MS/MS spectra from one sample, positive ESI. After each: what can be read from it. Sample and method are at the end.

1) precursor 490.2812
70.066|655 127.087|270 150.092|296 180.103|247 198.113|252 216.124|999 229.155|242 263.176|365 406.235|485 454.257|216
Small ions: 150.092 C9H12NO+, 127.087 C6H11N2O+. RT = 2.4 min

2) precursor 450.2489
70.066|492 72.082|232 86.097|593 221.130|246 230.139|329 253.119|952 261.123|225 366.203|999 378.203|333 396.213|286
Probably not a sample metabolite as such: magnesium adduct ion, MgC18H39N4O5Cl+. (p = 0.74). RT = 2.5 min

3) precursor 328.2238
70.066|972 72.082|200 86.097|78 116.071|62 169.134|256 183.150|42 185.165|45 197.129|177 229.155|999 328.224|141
[M+H]+ of C16H29N3O4; a weak lead is Diprotin B, CC(C)CC(NC(=O)C1CCCN1C(=O)C(N)C(C)C)C(=O)O or something close to it. Likely class: Carboxylic acids and derivatives. (p = 0.52). RT = 2.5 min.
Structure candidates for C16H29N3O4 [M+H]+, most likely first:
  Diprotin B, CC(C)CC(NC(=O)C1CCCN1C(=O)C(N)C(C)C)C(=O)O: 30%
  CCC(C)C(NC(=O)C1CCCN1C(=O)C(N)C(C)C)C(=O)O: 11%
  none of these: 59%
Peaks:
  m/z 328.224 precursor
  m/z 229.155 C11H21N2O3+ (C5H9NO lost)
  m/z 197.129 C10H17N2O2+
  m/z 185.165 C10H21N2O+
  m/z 183.150 C10H19N2O+
  m/z 169.134 C9H17N2O+
  m/z 116.071 C5H10NO2+
  m/z 86.097 C5H12N+
  m/z 72.082 C4H10N+
  m/z 70.066 C4H8N+

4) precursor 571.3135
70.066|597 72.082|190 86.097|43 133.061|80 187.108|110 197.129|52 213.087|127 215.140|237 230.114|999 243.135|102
Small ions: 72.082 C4H10N+, 70.066 C4H8N+. Candidate ion formulas, none certain: C30H43N4O7+ 0.11. RT = 2.5 min

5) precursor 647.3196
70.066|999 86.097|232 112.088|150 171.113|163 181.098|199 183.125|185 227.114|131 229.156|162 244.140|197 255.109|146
Best ion formula, uncertain: C26H47N8O9S+. This scan alone may not settle the call. (p = 0.87). RT = 2.5 min.
Peaks:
  m/z 229.156 C11H21N2O3+
  m/z 183.125 C8H15N4O+
  m/z 171.113 C8H15N2O2+
  m/z 112.088 C5H10N3+
  m/z 86.097 C5H12N+
  m/z 70.066 C4H8N+

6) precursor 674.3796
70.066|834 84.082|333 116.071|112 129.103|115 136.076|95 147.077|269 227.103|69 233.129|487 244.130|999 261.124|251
Small ions: 147.077 C5H11N2O3+, 136.076 C8H10NO+, 129.103 C6H13N2O+, 116.071 C5H10NO2+, 84.082 C5H10N+, 70.066 C4H8N+. RT = 2.5 min

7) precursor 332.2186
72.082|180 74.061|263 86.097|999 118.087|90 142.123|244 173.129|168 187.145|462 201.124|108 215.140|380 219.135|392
[M+H]+ of C15H29N3O5; a weak lead is Ile-Thr-Val, CCC(C)C(N)C(=O)NC(C(=O)NC(C(=O)O)C(C)C)C(C)O or something close to it. Likely class: Polypeptides. (p = 0.52). RT = 2.5 min.
Structure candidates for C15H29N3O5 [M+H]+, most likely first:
  Ile-Thr-Val, CCC(C)C(N)C(=O)NC(C(=O)NC(C(=O)O)C(C)C)C(C)O: 41%
  Leu-Thr-Val, CC(C)CC(N)C(=O)NC(C(=O)NC(C(=O)O)C(C)C)C(C)O: 7%
  none of these: 52%
Peaks:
  m/z 219.135 C9H19N2O4+
  m/z 215.140 C10H19N2O3+
  m/z 201.124 C9H17N2O3+
  m/z 187.145 C9H19N2O2+
  m/z 173.129 C8H17N2O2+
  m/z 142.123 C8H16NO+
  m/z 118.087 C5H12NO2+
  m/z 86.097 C5H12N+
  m/z 74.061 C3H8NO+
  m/z 72.082 C4H10N+

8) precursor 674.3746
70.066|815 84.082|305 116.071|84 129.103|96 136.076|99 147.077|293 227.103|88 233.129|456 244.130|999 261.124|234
Small ions: 147.077 C5H11N2O3+, 136.076 C8H10NO+, 129.103 C6H13N2O+, 116.071 C5H10NO2+, 84.082 C5H10N+, 70.066 C4H8N+. RT = 2.5 min

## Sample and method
MS platform: Q Exactive
Study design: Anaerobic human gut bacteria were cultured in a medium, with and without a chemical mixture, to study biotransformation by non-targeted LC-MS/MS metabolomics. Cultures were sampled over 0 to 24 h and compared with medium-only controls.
Extract: methanol-water 1:1
Time: 18 h
Run type: medium control
Treatment: chemical mixture added
Method: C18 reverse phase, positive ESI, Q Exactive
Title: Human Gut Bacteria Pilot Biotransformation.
